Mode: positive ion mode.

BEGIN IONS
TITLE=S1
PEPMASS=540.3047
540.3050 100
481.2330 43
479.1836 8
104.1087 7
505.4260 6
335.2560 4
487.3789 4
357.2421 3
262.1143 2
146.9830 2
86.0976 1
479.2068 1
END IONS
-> Mass differences fit C3H9N to 481.2330. Ranked ion formulas (unconfirmed): C26H48NNaO7P+ 0.10. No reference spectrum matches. Observed at 1.2 min.

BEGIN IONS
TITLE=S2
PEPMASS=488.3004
488.3008 100 C28H42NO6+ precursor
249.1117 56 C14H17O4+
133.0648 38 C9H9O+
471.2762 30 C28H39O6+ loss of NH3
415.2145 27 C24H31O6+ loss of C4H11N
119.0855 22 C9H11+
231.1020 15 C14H15O3+
309.1700 11 C17H25O5+
291.1623 10
135.0780 9
425.2277 7
74.0968 7
471.3458 6
453.4029 4
END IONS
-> Best ion formula, uncertain: C28H42NO6+. Confidence 0.89. Observed at 1.2 min.

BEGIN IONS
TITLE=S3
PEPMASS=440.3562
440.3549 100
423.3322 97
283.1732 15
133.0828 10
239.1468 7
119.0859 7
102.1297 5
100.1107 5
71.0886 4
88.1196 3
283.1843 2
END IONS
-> Mass differences fit NH3 to 423.3322. Fragments with one fitting formula: 119.0859 C9H11+. No confident formula. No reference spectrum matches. Observed at 1.2 min.

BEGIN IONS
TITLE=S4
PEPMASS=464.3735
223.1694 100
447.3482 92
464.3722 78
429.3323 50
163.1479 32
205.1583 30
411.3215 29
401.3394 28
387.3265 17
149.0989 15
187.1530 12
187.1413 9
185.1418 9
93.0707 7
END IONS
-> Mass differences fit NH3 to 447.3482. Fragments with one fitting formula: 163.1479 C12H19+, 93.0707 C7H9+. No confident formula. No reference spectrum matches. Observed at 1.6 min.

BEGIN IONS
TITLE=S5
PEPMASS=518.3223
518.3218 100 C24H50NNaO7P+ precursor
459.2495 41 C21H41NaO7P+ loss of C3H9N
313.2743 16 C19H37O3+
146.9818 11 C2H5NaO4P+
86.0977 1
257.2451 1
END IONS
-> Tentatively the lipid LPC 16:0 (C24H50NO7P, [M+Na]+). Confidence 0.64. Observed at 1.5 min.

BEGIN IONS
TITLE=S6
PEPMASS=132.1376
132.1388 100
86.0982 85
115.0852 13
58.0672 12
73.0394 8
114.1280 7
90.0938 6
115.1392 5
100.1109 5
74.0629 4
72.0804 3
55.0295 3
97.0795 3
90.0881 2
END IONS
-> Best ion formula, uncertain: C7H18NO+. This spectrum alone may not be enough to confirm it. Much of the strong signal is not assigned to this ion. Observed at 1.2 min.

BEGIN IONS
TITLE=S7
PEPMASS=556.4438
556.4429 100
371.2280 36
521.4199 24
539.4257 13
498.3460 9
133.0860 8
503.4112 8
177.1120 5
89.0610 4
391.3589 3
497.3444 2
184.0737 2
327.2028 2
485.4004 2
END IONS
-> Tentatively Octaethylene glycol monododecyl ether, CCCCCCCCCCCCOCCOCCOCCOCCOCCOCCOCCOCCO or a related isomer (C28H58O9, [M+NH4]+). Observed at 1.6 min.

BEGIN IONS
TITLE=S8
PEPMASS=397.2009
397.1996 100 C24H29O5+ precursor
135.0804 26 C9H11O+
263.1272 22 C15H19O4+
207.1014 22 C12H15O3+
119.0851 16 C9H11+
133.0652 14 C9H9O+
107.0862 14 C8H11+
199.1115 6 C14H15O+
101.0240 4 C4H5O3+
149.0931 3
91.0558 3
171.1163 3 C13H15+
217.1172 3
157.1004 3
END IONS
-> Best ion formula, uncertain: C24H29O5+. Confidence 0.58. Observed at 1.2 min.
Ranked candidates for C24H30O6 [M+H-H2O]+: Dimethyldibenzylidene sorbitol, Cc1ccc(C2OC3COC(c4ccc(C)c(C)c4)OC3C(C(O)CO)O2)cc1C 0.10 | Cc1cc(C)cc(C2OC3COC(c4cc(C)cc(C)c4)OC3C(C(O)CO)O2)c1 0.03 | not listed 0.87

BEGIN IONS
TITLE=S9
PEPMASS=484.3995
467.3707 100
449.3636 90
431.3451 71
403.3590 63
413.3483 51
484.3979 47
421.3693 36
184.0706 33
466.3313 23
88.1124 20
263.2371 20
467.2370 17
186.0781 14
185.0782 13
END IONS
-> Mass differences fit H2O + NH3 to 449.3636. Fragments with one fitting formula: 88.1124 C5H14N+. No confident formula. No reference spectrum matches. Observed at 1.3 min.

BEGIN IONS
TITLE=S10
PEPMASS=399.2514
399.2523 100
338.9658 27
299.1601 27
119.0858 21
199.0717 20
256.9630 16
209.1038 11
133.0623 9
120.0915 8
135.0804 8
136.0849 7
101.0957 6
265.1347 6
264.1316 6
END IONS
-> Composition C18H40O7P+; not identified further. A better scan would help confirm this. Observed at 1.1 min.

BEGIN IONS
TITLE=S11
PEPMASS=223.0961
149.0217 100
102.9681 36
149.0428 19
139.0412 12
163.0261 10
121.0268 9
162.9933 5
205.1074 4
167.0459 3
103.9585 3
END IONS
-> Best ion formula, uncertain: C12H15O4+. Much of the strong signal is not assigned to this ion. Observed at 1.1 min.

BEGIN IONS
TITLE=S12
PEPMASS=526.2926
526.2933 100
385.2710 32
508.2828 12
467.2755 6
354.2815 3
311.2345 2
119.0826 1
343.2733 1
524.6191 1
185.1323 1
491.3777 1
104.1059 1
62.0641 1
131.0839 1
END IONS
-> Composition C27H45NO7P+; not identified further. Observed at 1.3 min.

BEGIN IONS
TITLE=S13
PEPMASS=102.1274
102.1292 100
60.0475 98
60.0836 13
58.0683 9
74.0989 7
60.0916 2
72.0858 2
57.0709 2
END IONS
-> Best ion formula, uncertain: C6H16N+. Observed at 1.1 min.

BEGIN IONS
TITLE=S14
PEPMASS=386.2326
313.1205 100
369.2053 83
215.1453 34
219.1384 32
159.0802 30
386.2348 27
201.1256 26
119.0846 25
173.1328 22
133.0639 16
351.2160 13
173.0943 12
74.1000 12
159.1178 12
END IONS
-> Fragments with one fitting formula: 173.1328 C13H17+, 159.1178 C12H15+. No confident formula. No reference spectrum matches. Observed at 1.1 min.

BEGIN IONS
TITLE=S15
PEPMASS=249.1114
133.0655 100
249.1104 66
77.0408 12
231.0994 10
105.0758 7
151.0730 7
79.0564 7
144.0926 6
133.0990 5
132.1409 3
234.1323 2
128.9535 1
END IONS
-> Ranked ion formulas (unconfirmed): C14H17O4+ 0.76. Top candidate: [M+H]+ of C14H16O4. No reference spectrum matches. Observed at 1.2 min.

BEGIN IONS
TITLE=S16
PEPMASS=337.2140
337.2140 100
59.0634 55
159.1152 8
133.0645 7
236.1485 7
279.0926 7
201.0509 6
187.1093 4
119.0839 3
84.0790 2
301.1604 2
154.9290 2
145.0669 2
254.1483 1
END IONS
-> Best ion formula, uncertain: C18H34KO3+. This ion alone may not settle the call. Observed at 1.2 min.

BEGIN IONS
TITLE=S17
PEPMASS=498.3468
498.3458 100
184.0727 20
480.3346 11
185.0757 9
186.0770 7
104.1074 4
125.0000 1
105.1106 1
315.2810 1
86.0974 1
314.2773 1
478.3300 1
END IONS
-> Best ion formula, uncertain: C24H51NO7P+. The selected precursor is its M+2 isotope peak. Confidence 0.80. Observed at 1.6 min.

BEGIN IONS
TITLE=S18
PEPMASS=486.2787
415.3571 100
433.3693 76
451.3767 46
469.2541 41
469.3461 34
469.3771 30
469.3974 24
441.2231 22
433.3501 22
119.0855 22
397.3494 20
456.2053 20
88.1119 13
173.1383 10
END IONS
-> Mass differences fit NH3 to 469.2541, C2H7N to 441.2231. Fragments with one fitting formula: 119.0855 C9H11+, 88.1119 C5H14N+. No confident formula. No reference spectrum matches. Observed at 1.1 min.

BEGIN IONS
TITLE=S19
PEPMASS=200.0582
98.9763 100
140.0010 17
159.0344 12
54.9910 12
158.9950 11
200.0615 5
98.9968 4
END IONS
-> Reads as calcium adduct ion (CaC7H14NO3+). Confidence 0.58. Observed at 1.1 min.

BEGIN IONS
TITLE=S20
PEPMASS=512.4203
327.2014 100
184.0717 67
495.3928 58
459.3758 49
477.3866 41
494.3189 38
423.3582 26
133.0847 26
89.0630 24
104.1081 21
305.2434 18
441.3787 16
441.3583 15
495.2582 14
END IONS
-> Mass differences fit H2O + NH3 to 477.3866. Fragments with one fitting formula: 104.1081 C5H14NO+. No confident formula. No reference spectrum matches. Observed at 1.2 min.

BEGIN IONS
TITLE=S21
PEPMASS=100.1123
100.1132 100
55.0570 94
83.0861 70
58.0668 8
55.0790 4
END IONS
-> Composition C6H14N+; not identified further. Observed at 1.2 min.

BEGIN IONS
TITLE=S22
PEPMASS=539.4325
521.4199 100 C32H57O5+ loss of H2O
539.4315 46 C32H59O6+ precursor
503.4100 34 C32H55O4+ loss of 2 H2O
504.4095 21
391.3578 15 C26H47O2+
522.4238 14
485.3990 11 C32H53O3+ loss of 3 H2O
467.3924 10
497.0930 9
457.4053 8 C31H53O2+ loss of CH6O4
343.2657 7
361.2792 7
379.2851 6 C23H39O4+
468.3924 5
END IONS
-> Ion C32H59O6+, likely [M+H]+ of C32H58O6; structure open. Confidence 0.71. Observed at 1.6 min.
Ranked candidates for C32H58O6 [M+H]+: 13,20-dioxodotriacontanedioic acid, O=C(O)CCCCCCCCCCCC(=O)CCCCCCC(=O)CCCCCCCCCCCC(=O)O 0.11 | not listed 0.89

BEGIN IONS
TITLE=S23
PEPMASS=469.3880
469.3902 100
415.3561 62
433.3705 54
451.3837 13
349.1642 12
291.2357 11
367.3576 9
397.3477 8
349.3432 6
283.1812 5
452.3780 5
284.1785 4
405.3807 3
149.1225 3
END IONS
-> Mass differences fit 3 H2O to 415.3561. Ranked ion formulas (unconfirmed): C28H53O5+ 0.58. Top candidate: [M+H]+ of C28H52O5. Under C28H53O5+: fragments: 433.3705 C28H49O3+, 415.3561 C28H47O2+, 397.3477 C28H45O+, 367.3576 C24H47O2+. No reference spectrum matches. Observed at 1.5 min.

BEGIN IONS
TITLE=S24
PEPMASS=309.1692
133.0656 100 C9H9O+
231.1010 80 C14H15O3+ loss of C3H10O2
249.1084 27
253.1669 15
172.0869 13
133.1047 11
226.1121 11
159.1182 9
152.1029 6
115.0508 5
292.2514 4
281.2150 4
59.0635 4
105.0711 2
END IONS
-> Best ion formula, uncertain: C17H25O5+. A better scan would help confirm this. Confidence 0.73. Observed at 1.3 min.

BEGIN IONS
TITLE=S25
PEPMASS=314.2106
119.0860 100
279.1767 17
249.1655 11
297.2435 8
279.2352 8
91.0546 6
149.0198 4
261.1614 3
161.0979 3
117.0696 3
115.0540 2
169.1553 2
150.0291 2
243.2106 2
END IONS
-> Ranked ion formulas (unconfirmed): C20H28NO2+ 0.78. Top candidate: [M+H]+ of C20H27NO2. Under C20H28NO2+: assigned ions: 249.1655 C19H21+, 119.0860 C9H11+, 91.0546 C7H7+. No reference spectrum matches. Observed at 1.3 min.

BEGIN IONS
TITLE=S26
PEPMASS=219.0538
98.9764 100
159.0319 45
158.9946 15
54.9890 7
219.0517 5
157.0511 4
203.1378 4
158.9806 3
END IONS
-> Likely metal adduct ion. Confidence 0.60. Observed at 1.2 min.

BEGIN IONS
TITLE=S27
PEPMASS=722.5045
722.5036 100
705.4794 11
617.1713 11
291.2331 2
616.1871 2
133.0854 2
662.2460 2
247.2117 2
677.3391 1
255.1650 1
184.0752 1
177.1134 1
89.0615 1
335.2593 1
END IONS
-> Ion C37H72NO12+, likely [M+NH4]+ of C37H68O12; structure open. Observed at 1.3 min.

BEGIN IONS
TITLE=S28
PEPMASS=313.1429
149.0234 100 C8H5O3+
91.0558 86
313.1452 42 C19H21O4+ precursor
205.0875 28 C12H13O3+
239.0723 3
65.0408 3
121.0302 2
215.1446 1
296.2224 1
END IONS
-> [M+H]+ of C19H20O4; probably Benzyl butyl phthalate, CCCCOC(=O)c1ccccc1C(=O)OCc1ccccc1 or a near isomer. Class: Benzene and substituted derivatives. Confidence 0.81. Observed at 1.1 min.
Ranked candidates for C19H20O4 [M+H]+: Benzyl butyl phthalate, CCCCOC(=O)c1ccccc1C(=O)OCc1ccccc1 0.45 | not listed 0.55

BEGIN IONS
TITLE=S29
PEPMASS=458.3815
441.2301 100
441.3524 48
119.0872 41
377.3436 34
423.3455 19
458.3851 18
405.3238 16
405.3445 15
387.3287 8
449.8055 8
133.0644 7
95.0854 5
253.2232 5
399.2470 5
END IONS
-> Mass differences fit H2O + NH3 to 423.3455. Fragments with one fitting formula: 95.0854 C7H11+. No confident formula. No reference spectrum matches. Observed at 1.2 min.

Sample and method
Method: positive mode
Run type: pooled QC
Dataset: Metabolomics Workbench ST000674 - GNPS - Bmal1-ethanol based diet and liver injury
